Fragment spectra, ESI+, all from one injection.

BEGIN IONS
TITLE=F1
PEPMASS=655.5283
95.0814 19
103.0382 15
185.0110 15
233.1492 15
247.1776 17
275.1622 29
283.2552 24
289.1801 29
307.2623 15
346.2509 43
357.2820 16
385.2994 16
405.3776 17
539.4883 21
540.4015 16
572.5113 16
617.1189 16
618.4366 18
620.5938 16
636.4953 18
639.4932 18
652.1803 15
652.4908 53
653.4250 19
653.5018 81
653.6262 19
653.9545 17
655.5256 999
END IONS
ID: Fragments with one fitting formula: 103.0382 C4H7O3+. No formula scored well. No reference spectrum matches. RT = 750 s

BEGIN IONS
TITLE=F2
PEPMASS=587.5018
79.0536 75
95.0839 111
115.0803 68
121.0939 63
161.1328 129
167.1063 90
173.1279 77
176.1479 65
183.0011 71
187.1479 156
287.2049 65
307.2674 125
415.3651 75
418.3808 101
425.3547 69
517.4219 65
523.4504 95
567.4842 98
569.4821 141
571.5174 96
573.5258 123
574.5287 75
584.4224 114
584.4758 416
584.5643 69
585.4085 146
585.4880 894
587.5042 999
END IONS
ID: Ion formula probably C38H67O4+. A better scan would help confirm this. RT = 750 s

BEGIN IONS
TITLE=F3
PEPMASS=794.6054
124.9988 47
184.0738 999 C5H15NO4P+
185.0793 75
791.5696 42
792.5838 57
794.6090 306 C46H85NO7P+ (precursor)
END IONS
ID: Ion formula probably C46H85NO7P+. Class: Glycerophospholipids. RT = 753 s

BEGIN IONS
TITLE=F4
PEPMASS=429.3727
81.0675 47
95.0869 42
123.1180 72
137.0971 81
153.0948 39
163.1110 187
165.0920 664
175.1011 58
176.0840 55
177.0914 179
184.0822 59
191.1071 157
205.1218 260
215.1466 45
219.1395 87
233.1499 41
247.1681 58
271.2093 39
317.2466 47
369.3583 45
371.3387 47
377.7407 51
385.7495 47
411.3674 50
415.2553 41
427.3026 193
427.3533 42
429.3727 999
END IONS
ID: Ion formula probably C29H49O2+. RT = 766 s

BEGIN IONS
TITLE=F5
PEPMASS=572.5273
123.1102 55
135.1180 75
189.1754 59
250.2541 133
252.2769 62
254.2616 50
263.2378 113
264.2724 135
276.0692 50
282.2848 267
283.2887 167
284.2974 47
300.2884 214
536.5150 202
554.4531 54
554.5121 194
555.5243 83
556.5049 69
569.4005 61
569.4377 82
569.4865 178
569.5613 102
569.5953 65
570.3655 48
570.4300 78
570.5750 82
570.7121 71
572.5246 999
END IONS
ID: Composition C34H70NO5+; not identified further. RT = 773 s

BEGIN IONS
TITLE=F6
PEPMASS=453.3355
101.0716 25
187.0389 525 C11H7O3+
188.0483 74
188.1597 32
197.0932 51
205.0503 53
264.8117 48
355.1032 48
368.3695 53
441.7376 46
450.3134 44
451.3179 67
451.4580 41
453.3381 999 C30H45O3+ (precursor)
END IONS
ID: Ion formula probably C30H45O3+. A better scan would help confirm this. RT = 774 s

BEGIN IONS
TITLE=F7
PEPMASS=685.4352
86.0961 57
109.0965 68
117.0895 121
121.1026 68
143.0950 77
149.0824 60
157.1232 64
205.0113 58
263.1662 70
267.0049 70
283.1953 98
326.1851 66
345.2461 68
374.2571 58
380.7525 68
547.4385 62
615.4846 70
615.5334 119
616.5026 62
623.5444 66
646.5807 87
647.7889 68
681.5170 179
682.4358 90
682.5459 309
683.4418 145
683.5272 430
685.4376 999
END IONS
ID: Fragments with one fitting formula: 157.1232 C9H17O2+, 86.0961 C5H12N+. No formula scored well. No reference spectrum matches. RT = 775 s

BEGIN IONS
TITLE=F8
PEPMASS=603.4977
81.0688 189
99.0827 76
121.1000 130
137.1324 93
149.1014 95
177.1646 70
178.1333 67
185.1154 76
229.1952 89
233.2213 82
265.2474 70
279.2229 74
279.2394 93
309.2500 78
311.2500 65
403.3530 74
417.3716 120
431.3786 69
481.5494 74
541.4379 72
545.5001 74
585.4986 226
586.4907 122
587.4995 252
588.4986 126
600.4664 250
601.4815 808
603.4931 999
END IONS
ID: Fragments with one fitting formula: 137.1324 C10H17+. No formula scored well. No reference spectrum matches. RT = 777 s

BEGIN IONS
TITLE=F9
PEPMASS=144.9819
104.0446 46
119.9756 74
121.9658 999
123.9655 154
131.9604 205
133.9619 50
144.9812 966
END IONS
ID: Reads as inorganic or metal-containing ion. RT = 781 s

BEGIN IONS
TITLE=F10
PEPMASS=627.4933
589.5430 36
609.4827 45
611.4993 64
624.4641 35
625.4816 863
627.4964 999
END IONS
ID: Ranked ion formulas (unconfirmed): C35H67N2O7+ (score 0.17, explains 67%). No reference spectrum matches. RT = 782 s

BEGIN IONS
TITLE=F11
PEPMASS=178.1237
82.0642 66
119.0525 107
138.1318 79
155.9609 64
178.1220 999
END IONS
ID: Composition C11H16NO+; not identified further. A better scan would help confirm this. RT = 783 s

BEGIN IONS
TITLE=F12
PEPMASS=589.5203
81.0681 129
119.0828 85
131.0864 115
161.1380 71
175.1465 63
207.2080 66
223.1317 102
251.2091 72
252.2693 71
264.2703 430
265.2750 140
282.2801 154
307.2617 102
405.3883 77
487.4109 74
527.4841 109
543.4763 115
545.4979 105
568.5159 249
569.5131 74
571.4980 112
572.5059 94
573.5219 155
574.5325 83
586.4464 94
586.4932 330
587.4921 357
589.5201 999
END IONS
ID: Ion formula probably C38H69O4+. A better scan would help confirm this. RT = 791 s

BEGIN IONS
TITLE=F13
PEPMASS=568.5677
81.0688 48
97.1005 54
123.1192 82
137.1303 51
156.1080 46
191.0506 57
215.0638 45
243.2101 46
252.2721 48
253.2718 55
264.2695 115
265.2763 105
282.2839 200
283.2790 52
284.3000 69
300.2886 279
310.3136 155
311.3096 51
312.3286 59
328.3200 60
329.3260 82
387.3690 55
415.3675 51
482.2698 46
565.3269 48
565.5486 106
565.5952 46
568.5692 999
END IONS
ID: Ion formula probably C36H74NO3+. RT = 791 s

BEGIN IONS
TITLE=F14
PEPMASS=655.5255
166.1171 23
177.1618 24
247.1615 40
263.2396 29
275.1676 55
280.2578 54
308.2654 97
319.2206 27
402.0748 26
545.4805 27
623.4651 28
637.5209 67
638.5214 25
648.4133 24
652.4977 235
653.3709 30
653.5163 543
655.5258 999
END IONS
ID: Composition C37H71N2O7+; not identified further. A better scan would help confirm this. RT = 793 s

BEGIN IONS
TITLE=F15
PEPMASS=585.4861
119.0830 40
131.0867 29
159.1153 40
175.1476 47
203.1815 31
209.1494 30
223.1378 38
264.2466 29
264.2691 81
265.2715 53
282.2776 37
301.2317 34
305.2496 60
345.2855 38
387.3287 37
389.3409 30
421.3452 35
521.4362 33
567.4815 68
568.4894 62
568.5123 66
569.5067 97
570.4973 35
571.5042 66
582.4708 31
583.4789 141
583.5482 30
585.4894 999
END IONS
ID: Ion formula probably C38H65O4+. A better scan would help confirm this. RT = 795 s

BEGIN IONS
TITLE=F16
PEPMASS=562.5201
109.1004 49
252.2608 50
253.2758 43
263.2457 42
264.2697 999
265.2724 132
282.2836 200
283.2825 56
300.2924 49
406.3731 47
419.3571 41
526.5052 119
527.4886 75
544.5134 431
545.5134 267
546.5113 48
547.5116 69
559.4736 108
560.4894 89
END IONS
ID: Probably Cer 36:3;O2, C36H67NO3, as [M+H]+. RT = 798 s

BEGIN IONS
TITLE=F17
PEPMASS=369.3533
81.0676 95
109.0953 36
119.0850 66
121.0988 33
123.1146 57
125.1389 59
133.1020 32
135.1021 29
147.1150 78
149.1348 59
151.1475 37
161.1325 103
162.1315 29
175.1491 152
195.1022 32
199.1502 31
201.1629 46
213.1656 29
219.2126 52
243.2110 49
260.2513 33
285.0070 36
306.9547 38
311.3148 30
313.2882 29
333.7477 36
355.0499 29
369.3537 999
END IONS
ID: Ion formula probably C27H45+. RT = 799 s

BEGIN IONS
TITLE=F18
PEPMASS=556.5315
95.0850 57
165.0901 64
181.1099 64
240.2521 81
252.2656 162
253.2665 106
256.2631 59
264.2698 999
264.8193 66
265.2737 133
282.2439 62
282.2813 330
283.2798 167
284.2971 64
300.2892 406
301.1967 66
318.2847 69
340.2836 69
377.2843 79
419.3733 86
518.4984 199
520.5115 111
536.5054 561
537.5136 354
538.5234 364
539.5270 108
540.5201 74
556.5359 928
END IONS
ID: Ranked ion formulas (unconfirmed): C34H70NO4+ (score 0.92, explains 42%). If right, neutral C34H69NO4, [M+H]+. Assuming C34H70NO4+: assigned ions: 520.5115 C34H66NO2+, 300.2892 C18H38NO2+, 282.2439 C17H32NO2+, 264.2698 C18H34N+, 256.2631 C16H34NO+, 165.0901 C10H13O2+, 95.0850 C7H11+. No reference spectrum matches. RT = 799 s

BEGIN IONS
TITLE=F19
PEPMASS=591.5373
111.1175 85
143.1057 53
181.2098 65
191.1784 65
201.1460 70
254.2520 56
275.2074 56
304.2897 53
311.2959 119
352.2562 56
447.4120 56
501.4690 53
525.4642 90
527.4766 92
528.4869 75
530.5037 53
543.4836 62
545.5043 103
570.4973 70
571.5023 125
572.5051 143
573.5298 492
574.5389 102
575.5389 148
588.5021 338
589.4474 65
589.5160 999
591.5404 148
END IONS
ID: Ion formula probably C38H71O4+. RT = 800 s

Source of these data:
Organism: Mus musculus
Acquired on: maXis
Preparation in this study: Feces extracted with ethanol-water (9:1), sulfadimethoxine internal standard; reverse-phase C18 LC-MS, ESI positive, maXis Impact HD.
Antibiotics: none
Treatment: high-fat diet
Health: obese no IgA
Method: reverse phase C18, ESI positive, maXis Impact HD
Strain: C57Bl/6
Material: feces
Genotype: Iga knockout
Time: 11 months
Extract: ethanol-water (9:1)
Title: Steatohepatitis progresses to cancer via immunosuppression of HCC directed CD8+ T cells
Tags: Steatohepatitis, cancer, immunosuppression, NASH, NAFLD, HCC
